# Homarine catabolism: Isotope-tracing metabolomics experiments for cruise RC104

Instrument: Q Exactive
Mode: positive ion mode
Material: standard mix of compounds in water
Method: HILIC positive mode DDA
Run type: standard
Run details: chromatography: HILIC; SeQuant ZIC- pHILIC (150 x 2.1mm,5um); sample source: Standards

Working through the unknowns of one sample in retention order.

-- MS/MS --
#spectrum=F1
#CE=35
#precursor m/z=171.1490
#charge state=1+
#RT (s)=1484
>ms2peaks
(72.0451,46) <C3H6NO+ loss of C6H13N>
(83.0861,12) <C6H11+ loss of C3H8N2O>
(89.0715,62) <C3H9N2O+ loss of C6H10>
(96.0529,4)
(125.1075,91) <C7H13N2+ loss of C2H6O>
(130.9330,10)
(142.0039,5)
(148.9434,18)
(166.9541,6)
(171.1492,100) <C9H19N2O+ (precursor)>
Likely formula C9H18N2O ([M+H]+, ion C9H19N2O+).

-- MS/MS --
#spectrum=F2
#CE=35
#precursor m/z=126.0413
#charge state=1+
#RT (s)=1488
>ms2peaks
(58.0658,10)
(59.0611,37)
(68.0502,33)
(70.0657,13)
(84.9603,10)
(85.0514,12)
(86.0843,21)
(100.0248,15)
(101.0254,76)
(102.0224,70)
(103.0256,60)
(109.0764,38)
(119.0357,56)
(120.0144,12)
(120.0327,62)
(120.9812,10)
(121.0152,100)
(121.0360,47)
By mass alone: 68.0502 C4H6N+. The spectrum may be mixed.

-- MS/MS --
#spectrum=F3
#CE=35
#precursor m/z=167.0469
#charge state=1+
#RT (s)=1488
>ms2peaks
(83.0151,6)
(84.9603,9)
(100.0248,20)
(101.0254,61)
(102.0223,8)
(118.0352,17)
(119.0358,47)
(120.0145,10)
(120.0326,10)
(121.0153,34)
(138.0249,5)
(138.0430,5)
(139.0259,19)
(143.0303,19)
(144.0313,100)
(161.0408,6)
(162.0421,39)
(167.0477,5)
Unassigned.

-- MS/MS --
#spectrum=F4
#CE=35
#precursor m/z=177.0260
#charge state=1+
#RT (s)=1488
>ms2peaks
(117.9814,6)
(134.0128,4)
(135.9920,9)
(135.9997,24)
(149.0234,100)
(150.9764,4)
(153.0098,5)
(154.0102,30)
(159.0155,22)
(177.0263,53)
Precursor loses H2O to 159.0155.

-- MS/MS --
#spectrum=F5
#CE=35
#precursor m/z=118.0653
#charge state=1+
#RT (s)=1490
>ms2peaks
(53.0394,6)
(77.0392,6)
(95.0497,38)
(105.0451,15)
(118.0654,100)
Ion formula probably C8H8N+.

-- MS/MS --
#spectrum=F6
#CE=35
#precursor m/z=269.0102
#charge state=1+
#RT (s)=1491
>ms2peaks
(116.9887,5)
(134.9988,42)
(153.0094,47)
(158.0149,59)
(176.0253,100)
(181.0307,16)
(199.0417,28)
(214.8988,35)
Likely metal adduct ion.

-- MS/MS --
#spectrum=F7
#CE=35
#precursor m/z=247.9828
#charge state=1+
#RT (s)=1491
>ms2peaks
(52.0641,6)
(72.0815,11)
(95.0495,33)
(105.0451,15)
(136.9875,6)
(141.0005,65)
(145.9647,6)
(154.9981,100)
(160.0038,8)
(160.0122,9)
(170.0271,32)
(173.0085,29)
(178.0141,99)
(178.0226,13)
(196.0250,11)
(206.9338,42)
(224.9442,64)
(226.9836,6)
By mass alone: 173.0085 C6H5O6+. The spectrum may be mixed.

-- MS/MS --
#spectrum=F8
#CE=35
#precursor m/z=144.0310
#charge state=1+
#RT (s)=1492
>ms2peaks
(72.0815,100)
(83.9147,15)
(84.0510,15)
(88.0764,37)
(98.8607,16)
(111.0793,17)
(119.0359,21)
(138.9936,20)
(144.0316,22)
Not annotated. The spectrum may be mixed.

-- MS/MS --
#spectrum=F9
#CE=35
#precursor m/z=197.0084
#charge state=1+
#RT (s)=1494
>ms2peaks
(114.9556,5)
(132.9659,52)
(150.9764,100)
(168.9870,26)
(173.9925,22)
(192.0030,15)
Likely inorganic or metal-containing ion.

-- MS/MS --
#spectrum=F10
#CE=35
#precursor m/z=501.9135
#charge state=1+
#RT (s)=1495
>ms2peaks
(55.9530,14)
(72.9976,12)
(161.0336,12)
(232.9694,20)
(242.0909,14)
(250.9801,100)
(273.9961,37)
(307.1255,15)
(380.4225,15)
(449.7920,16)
Likely inorganic or metal-containing ion. A better scan would help confirm this.

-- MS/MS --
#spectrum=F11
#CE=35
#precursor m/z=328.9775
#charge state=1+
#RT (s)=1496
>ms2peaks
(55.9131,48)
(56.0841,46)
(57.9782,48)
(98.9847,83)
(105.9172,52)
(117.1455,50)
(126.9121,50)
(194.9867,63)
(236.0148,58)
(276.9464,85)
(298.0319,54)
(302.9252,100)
Likely inorganic or metal-containing ion.

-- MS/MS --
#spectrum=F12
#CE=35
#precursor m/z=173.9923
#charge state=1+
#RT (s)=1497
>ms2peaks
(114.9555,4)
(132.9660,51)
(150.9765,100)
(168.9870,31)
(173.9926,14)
Likely inorganic or metal-containing ion.
